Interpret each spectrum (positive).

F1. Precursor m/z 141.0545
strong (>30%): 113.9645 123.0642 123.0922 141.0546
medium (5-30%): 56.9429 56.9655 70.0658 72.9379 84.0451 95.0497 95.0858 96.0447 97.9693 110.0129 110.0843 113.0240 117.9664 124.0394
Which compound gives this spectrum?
Precursor loses C2H4 to 113.0240, CH5N to 110.0129, CH2O2 to 95.0497. Low-mass fragments fit 113.0240 C5H5O3+, 96.0447 C5H6NO+, 95.0497 C6H7O+, 84.0451 C4H6NO+. No formula scored well. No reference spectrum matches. Observed at 4.3 min.

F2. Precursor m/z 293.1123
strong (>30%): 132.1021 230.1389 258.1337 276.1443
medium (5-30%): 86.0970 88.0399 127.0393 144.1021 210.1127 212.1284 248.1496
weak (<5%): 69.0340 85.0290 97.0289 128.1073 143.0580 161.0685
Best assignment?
Low-mass fragments fit 144.1021 C7H14NO2+, 132.1021 C6H14NO2+, 127.0393 C6H7O3+, 88.0399 C3H6NO2+, 86.0970 C5H12N+. No formula scored well. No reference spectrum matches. Observed at 4.3 min.

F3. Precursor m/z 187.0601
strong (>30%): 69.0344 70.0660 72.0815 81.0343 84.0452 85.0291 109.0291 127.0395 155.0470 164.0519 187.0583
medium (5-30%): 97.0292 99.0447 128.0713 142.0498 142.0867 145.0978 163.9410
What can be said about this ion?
Precursor loses C2H4O2 to 127.0395. Low-mass fragments fit 127.0395 C6H7O3+, 109.0291 C6H5O2+, 99.0447 C5H7O2+, 97.0292 C5H5O2+, 85.0291 C4H5O2+, 84.0452 C4H6NO+, 81.0343 C5H5O+. No formula scored well. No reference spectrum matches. Observed at 4.2 min.

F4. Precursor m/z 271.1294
strong (>30%): 128.0710 [C6H10NO2+ loss of C6H9NO3] 168.0659 [C8H10NO3+ loss of C4H9NO2] 225.0876 [C10H13N2O4+ loss of C2H6O] 241.0825 [C10H13N2O5+ loss of C2H6] 243.0982 [C10H15N2O5+ loss of C2H4] 271.1292 [C12H19N2O5+ (precursor)]
medium (5-30%): 70.0659 [C4H8N+] 84.0449 [C4H6NO+ loss of C8H13NO4] 97.0291 [C5H5O2+ loss of C7H14N2O3] 140.0715 [C7H10NO2+ loss of C5H9NO3] 153.0665 [C7H9N2O2+ loss of C5H10O3] 169.1341 [C9H17N2O+ loss of C3H2O4] 181.0613 [C8H9N2O3+ loss of C4H10O2] 197.0923 [C9H13N2O3+ loss of C3H6O2] 197.1290 [C10H17N2O2+ loss of C2H2O3] 199.0717 [C8H11N2O4+ loss of C4H8O] 253.0833 253.1186 [C12H17N2O4+ loss of H2O]
Identity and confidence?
Best ion formula, uncertain: C12H19N2O5+. Estimated probability 0.52. Observed at 4.4 min.

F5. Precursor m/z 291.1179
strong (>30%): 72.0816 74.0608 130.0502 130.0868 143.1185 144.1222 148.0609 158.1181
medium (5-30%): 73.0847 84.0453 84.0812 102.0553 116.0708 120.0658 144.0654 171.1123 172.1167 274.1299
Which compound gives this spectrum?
Low-mass fragments fit 158.1181 C8H16NO2+, 148.0609 C5H10NO4+, 143.1185 C7H15N2O+, 130.0868 C6H12NO2+, 130.0502 C5H8NO3+, 120.0658 C4H10NO3+, 116.0708 C5H10NO2+, 102.0553 C4H8NO2+, 84.0812 C5H10N+, 74.0608 C3H8NO+. No formula scored well. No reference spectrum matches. Observed at 4.2 min.

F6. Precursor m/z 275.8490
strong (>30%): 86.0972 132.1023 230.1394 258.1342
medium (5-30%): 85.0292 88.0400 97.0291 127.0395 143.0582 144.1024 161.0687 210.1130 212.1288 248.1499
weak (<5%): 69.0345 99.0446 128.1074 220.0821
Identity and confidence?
No formula scored well. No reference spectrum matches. Observed at 4.4 min.

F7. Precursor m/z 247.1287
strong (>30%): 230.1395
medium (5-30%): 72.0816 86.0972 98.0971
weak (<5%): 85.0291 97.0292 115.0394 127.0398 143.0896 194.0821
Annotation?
Ion C10H19N2O5+, likely [M+H]+ of C10H18N2O5; structure open. Much of the strong signal is not assigned to this ion. Observed at 4.2 min.

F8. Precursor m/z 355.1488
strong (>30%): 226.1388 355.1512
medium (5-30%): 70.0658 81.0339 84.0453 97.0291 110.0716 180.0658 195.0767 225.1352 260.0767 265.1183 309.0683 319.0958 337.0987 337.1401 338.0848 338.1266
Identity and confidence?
Precursor loses H2O to 337.1401. Low-mass fragments fit 110.0716 C5H8N3+, 97.0291 C5H5O2+, 81.0339 C5H5O+, 70.0658 C4H8N+. No formula scored well. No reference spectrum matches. Observed at 4.3 min.

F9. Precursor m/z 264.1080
strong (>30%): 97.0292 [C5H5O2+ loss of C5H13NO5] 200.1283 218.1396
medium (5-30%): 69.0344 [C4H5O+ loss of C6H13NO6] 73.0292 [C3H5O2+ loss of C7H13NO5] 85.0292 [C4H5O2+ loss of C6H13NO5] 86.0973 [C5H12N+ loss of C5H6O7] 87.0447 [C4H7O2+ loss of C6H11NO5] 115.0393 [C5H7O3+ loss of C5H11NO4] 121.0654 [C8H9O+ loss of C2H9NO6] 132.1023 [C6H14NO2+ loss of C4H4O5] 133.0504 [C5H9O4+ loss of C5H9NO3] 144.1023 [C7H14NO2+ loss of C3H4O5] 162.1034 182.1184 220.0983 228.1242 246.1347
Annotation?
Best ion formula, uncertain: C10H18NO7+. Another ion of the same compound would help confirm this. Estimated probability 0.80. Observed at 4.2 min.

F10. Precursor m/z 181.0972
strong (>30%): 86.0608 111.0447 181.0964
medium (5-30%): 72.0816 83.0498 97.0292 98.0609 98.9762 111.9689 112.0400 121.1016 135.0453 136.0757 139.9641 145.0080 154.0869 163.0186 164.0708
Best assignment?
Precursor loses NH3 to 164.0708, HCN to 154.0869, CH3NO to 136.0757. Ranked ion formulas (unconfirmed): C9H13N2O2+, score 0.90. Assuming C9H13N2O2+: assigned ions: 164.0708 C9H10NO2+, 154.0869 C8H12NO2+, 136.0757 C8H10NO+, 135.0453 C8H7O2+, 112.0400 C5H6NO2+, 111.0447 C6H7O2+, 98.0609 C5H8NO+, 97.0292 C5H5O2+, 86.0608 C4H8NO+, 83.0498 C5H7O+, 72.0816 C4H10N+. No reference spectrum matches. Observed at 4.4 min.

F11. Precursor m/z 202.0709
strong (>30%): 156.0658 [C7H10NO3+ loss of CH2O2]
medium (5-30%): 84.0451 [C4H6NO+ loss of C4H6O4] 90.0556 [C3H8NO2+ loss of C5H4O3] 128.0710 [C6H10NO2+ loss of C2H2O3]
weak (<5%): 85.0484 91.0589 130.0084 156.1027 161.0029 184.0610 184.0971 184.1336 202.0714 [C8H12NO5+ (precursor)]
Which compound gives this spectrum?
Ion C8H12NO5+, likely [M+H]+ of C8H11NO5; structure open. Likely class: Carboxylic acids and derivatives. Estimated probability 0.89. Observed at 4.2 min.
Chance of each structure for C8H11NO5 [M+H]+: 0.43 1-(1-carboxyethyl)-5-oxopyrrolidine-2-carboxylic acid, CC(C(=O)O)N1C(=O)CCC1C(=O)O | 0.05 1-(2-carboxyethyl)-5-oxopyrrolidine-2-carboxylic acid, O=C(O)CCN1C(=O)CCC1C(=O)O | 0.52 none of these

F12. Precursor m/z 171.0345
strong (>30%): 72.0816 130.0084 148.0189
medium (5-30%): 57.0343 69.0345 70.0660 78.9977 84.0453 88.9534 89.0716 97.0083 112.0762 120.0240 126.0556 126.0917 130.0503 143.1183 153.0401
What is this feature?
Low-mass fragments fit 126.0556 C6H8NO2+, 70.0660 C4H8N+. No formula scored well. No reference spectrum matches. Observed at 4.2 min.

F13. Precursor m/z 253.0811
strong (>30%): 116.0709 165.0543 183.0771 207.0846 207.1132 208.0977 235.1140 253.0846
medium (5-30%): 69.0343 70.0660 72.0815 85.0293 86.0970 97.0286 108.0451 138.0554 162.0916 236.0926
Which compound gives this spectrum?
Low-mass fragments fit 138.0554 C7H8NO2+, 116.0709 C5H10NO2+, 108.0451 C6H6NO+, 97.0286 C5H5O2+, 86.0970 C5H12N+, 72.0815 C4H10N+. No formula scored well. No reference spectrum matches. Observed at 4.4 min.

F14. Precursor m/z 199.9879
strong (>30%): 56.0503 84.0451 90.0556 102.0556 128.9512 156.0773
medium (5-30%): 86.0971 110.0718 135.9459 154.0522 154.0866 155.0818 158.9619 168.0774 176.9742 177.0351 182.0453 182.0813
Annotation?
No formula scored well. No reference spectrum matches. Observed at 4.3 min.

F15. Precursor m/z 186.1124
strong (>30%): 84.0452 [C4H6NO+ loss of C5H10O2] 126.0556 [C6H8NO2+ loss of C3H8O] 140.0712 [C7H10NO2+ loss of C2H6O] 140.1075 [C8H14NO+ loss of CH2O2] 144.0661 [C6H10NO3+ loss of C3H6] 150.0751 158.0818 [C7H12NO3+ loss of C2H4] 163.0187 168.0661 168.0857 186.1135 [C9H16NO3+ (precursor)]
medium (5-30%): 70.0660 [C4H8N+ loss of C5H8O3] 98.0608 [C5H8NO+ loss of C4H8O2] 103.0396 [C4H7O3+ loss of C5H9N] 128.0712 [C6H10NO2+ loss of C3H6O] 130.0503 [C5H8NO3+ loss of C4H8] 138.0556 [C7H8NO2+ loss of C2H8O] 141.1117
Which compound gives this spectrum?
Ion C9H16NO3+, likely [M+H]+ of C9H15NO3; structure open. Estimated probability 0.83. Observed at 4.3 min.

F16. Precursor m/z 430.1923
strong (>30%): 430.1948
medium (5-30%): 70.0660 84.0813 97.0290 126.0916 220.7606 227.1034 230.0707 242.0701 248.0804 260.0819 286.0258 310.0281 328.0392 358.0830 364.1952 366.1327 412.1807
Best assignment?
Low-mass fragments fit 126.0916 C7H12NO+, 97.0290 C5H5O2+, 84.0813 C5H10N+. No formula scored well. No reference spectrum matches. Observed at 4.3 min.

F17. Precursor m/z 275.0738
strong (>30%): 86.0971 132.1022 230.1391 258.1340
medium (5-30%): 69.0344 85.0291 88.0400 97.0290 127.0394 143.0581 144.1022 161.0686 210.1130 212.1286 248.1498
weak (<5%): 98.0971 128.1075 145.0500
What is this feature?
Low-mass fragments fit 97.0290 C5H5O2+, 88.0400 C3H6NO2+, 85.0291 C4H5O2+. No formula scored well. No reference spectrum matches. Observed at 4.4 min.

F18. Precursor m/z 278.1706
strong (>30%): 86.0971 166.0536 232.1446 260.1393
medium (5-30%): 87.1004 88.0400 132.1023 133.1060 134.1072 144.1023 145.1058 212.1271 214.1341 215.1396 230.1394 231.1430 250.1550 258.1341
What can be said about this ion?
The ion is C11H24N3O5+. Another ion of the same compound would help confirm this. Much of the strong signal is not assigned to this ion. Observed at 4.4 min.

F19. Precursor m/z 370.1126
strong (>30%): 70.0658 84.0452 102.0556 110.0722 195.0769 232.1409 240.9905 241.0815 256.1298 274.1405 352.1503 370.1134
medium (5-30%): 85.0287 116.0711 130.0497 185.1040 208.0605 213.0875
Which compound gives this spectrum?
Precursor loses C6H10O5 to 208.0605. Low-mass fragments fit 116.0711 C5H10NO2+, 110.0722 C5H8N3+, 102.0556 C4H8NO2+, 85.0287 C4H5O2+, 84.0452 C4H6NO+, 70.0658 C4H8N+. No formula scored well. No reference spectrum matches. Observed at 4.3 min.

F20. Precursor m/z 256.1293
strong (>30%): 87.0448 [C4H7O2+ loss of C7H11N3O2] 97.0291 [C5H5O2+ loss of C6H13N3O2] 112.0511 [C4H6N3O+ loss of C7H12O3]
medium (5-30%): 70.0659 [C4H8N+ loss of C7H10N2O4] 84.0453 [C4H6NO+ loss of C7H12N2O3] 99.0446 [C5H7O2+ loss of C6H11N3O2] 114.0555 117.0552 [C5H9O3+ loss of C6H9N3O] 127.0395 [C6H7O3+ loss of C5H11N3O] 130.0503 [C5H8NO3+ loss of C6H10N2O] 142.0503 [C6H8NO3+ loss of C5H10N2O] 161.0813 [C7H13O4+ loss of C4H5N3] 168.0660 [C8H10NO3+ loss of C3H8N2O] 192.0650 196.0614 [C9H10NO4+ loss of C2H8N2] 210.0772 [C10H12NO4+ loss of CH6N2] 238.0737 239.1397
What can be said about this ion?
Best ion formula, uncertain: C11H18N3O4+. Estimated probability 0.69. Observed at 4.2 min.

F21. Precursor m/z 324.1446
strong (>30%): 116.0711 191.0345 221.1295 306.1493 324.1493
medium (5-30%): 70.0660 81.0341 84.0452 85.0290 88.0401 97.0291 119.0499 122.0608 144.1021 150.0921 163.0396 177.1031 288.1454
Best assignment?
Low-mass fragments fit 150.0921 C9H12NO+, 144.1021 C7H14NO2+, 122.0608 C7H8NO+, 116.0711 C5H10NO2+, 97.0291 C5H5O2+, 88.0401 C3H6NO2+, 85.0290 C4H5O2+, 84.0452 C4H6NO+, 81.0341 C5H5O+. No formula scored well. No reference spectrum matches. Observed at 4.2 min.

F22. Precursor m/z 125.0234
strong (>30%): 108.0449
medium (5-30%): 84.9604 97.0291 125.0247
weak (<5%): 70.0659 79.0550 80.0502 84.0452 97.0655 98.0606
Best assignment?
Best ion formula, uncertain: C6H5O3+. Another ion of the same compound would help confirm this. Much of the strong signal is not assigned to this ion. Observed at 4.4 min.

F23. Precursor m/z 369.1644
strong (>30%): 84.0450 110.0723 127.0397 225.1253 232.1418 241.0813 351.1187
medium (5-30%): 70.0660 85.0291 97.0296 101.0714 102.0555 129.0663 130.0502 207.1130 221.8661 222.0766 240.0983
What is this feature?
Precursor loses C6H10O5 to 207.1130. Low-mass fragments fit 130.0502 C5H8NO3+, 129.0663 C5H9N2O2+, 127.0397 C6H7O3+, 102.0555 C4H8NO2+, 101.0714 C4H9N2O+, 85.0291 C4H5O2+, 84.0450 C4H6NO+. No formula scored well. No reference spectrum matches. Observed at 4.4 min.

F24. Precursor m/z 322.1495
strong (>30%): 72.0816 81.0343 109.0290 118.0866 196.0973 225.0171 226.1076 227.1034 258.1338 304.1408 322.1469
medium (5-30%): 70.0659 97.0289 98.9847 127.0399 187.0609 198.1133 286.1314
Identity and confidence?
Precursor loses H2O to 304.1408, CH2O2 + H2O to 258.1338. Low-mass fragments fit 127.0399 C6H7O3+, 118.0866 C5H12NO2+, 109.0290 C6H5O2+, 97.0289 C5H5O2+, 81.0343 C5H5O+, 70.0659 C4H8N+. No formula scored well. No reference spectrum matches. Observed at 4.3 min.

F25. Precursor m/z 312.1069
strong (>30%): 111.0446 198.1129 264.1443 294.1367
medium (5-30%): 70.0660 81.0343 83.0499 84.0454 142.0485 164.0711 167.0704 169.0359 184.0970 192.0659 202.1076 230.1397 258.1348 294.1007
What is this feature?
Low-mass fragments fit 111.0446 C6H7O2+, 83.0499 C5H7O+, 81.0343 C5H5O+. No formula scored well. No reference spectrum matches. Observed at 4.3 min.

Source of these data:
Source given for the study: cereal vinegar sediment (food)
Mass spectrometer: Q Exactive HF-X
This injection: extract: 80% methanol; material: cereal vinegar sediment; method: positive mode, HSS T3, Q Exactive HF-X
Data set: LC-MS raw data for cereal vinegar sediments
Tags: cereal vinegar sediment, LC-MS
